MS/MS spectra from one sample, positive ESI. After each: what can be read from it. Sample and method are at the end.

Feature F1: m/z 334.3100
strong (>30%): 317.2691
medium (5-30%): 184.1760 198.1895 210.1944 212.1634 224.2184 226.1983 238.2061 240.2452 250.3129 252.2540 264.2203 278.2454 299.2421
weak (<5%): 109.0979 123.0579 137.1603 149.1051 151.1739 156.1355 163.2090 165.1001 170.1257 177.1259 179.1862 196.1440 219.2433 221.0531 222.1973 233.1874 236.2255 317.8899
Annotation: Ion formula probably C22H40NO+. A better scan would help confirm this. Observed at 646 s.

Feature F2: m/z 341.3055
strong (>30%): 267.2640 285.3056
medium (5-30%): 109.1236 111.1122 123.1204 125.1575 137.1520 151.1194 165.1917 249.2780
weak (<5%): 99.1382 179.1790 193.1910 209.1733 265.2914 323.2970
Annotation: Ion formula C21H41O3+; adduct and structure open. A better scan would help confirm this. Observed at 696 s.

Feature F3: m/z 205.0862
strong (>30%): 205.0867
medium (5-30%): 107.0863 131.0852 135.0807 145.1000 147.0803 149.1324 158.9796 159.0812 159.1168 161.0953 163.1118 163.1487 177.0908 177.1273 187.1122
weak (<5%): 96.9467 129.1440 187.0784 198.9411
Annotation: Ion formula probably C12H13O3+. A better scan would help confirm this. Observed at 662 s.

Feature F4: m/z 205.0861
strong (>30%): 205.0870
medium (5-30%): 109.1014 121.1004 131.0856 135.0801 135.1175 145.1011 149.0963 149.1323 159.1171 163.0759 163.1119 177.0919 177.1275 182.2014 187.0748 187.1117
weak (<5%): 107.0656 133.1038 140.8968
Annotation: Ion formula probably C12H13O3+. A better scan would help confirm this. Observed at 696 s.

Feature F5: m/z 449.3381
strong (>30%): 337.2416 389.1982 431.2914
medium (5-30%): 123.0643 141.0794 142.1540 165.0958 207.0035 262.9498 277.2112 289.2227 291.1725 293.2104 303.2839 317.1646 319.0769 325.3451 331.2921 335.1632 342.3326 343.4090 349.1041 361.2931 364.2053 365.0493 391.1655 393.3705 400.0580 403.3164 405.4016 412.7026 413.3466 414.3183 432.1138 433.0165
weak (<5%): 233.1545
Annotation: Ion formula probably C26H45N2O4+. A better scan would help confirm this. Some main peaks are unassigned, so the spectrum may be mixed. Observed at 688 s.

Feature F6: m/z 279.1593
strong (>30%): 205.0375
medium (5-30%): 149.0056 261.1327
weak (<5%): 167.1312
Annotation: Ion formula C16H23O4+; adduct and structure open. A better scan would help confirm this. Some main peaks are unassigned, so the spectrum may be mixed. Observed at 643 s.

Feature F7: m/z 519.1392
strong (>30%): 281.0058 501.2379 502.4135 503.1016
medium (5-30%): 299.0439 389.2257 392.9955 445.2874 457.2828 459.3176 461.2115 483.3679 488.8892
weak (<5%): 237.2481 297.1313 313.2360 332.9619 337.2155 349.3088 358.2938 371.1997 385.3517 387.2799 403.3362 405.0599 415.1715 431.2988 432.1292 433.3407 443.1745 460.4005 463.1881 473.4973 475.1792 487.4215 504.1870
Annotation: Likely siloxane background ion. A better scan would help confirm this. Observed at 671 s.

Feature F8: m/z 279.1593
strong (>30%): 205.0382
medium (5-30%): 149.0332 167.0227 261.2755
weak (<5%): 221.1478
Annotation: Ion formula C16H23O4+; adduct and structure open. A better scan would help confirm this. Some main peaks are unassigned, so the spectrum may be mixed. Observed at 686 s.

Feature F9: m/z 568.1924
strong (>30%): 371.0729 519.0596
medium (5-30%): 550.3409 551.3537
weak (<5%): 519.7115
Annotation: Likely siloxane background ion. A better scan would help confirm this. Observed at 665 s.

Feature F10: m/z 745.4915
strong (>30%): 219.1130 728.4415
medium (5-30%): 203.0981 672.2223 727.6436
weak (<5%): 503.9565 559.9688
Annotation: Ion C44H65N4O6+, likely [M+NH4]+ of C44H61N3O6; structure open. Another ion of the same compound would help confirm this. Observed at 662 s.
Peak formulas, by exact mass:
  219.1130 C12H15N2O2+

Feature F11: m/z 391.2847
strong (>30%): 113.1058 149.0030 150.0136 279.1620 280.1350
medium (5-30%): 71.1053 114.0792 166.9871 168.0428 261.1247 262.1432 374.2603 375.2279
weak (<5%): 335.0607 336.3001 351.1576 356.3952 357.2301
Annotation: Ion formula probably C24H39O4+. A better scan would help confirm this. Some main peaks are unassigned, so the spectrum may be mixed. Observed at 677 s.

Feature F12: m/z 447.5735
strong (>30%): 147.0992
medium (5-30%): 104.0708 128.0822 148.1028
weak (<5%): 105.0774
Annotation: Low-mass fragments fit 128.0822 C5H10N3O+, 104.0708 C4H10NO2+. No confident formula. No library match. Observed at 698 s.

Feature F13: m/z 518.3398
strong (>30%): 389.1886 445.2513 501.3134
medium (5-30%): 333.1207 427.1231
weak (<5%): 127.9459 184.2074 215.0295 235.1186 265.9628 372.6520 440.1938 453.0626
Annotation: Ion formula probably C30H49NO4P+. Another ion of the same compound would help confirm this. Observed at 676 s.
Peak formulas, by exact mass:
  389.1886 C22H30O4P+
  445.2513 C26H38O4P+ (loss of C4H11N)
  501.3134 C30H46O4P+ (loss of NH3)

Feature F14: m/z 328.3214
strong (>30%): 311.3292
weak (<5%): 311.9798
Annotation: Ion formula C20H42NO2+; adduct and structure open. Some main peaks are unassigned, so the spectrum may be mixed. Observed at 642 s.

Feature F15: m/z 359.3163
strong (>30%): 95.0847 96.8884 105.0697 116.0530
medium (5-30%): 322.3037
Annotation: Ion formula C21H43O4+; adduct and structure open. A better scan would help confirm this. Observed at 702 s.

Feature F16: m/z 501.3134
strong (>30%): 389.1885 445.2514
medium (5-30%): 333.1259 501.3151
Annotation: Ion C30H46O4P+, likely [M+H]+ of C30H45O4P; structure open. Observed at 676 s.
Chance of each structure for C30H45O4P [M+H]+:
  0.22 CC1c2cc(C(C)(C)C)cc(C(C)(C)C)c2OP(=O)(O)Oc2c1cc(C(C)(C)C)cc2C(C)(C)C
  0.06 Cc1c(C(C)(C)C)cc(C(C)(C)C)c2c1-c1c(C)c(C(C)(C)C)cc(C(C)(C)C)c1OP(=O)(O)O2
  0.04 CC(C)(C)c1cc2c(c(C(C)(C)C)c1)OP(=O)(O)Oc1c(cc(C(C)(C)C)cc1C(C)(C)C)CC2
  0.68 other
Peak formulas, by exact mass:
  333.1259 C18H22O4P+
  389.1885 C22H30O4P+
  445.2514 C26H38O4P+ (loss of C4H8)
  501.3151 C30H46O4P+ precursor

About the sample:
Organism: Homo sapiens
MS platform: LTQ Velos ETD
Preparation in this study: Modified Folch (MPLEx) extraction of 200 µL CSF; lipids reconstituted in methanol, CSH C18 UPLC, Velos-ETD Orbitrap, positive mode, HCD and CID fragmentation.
Run details: clinical group: reference population (no known metabolic disease); method: lipidomics LC-MS/MS positive mode; material: cerebrospinal fluid
Study: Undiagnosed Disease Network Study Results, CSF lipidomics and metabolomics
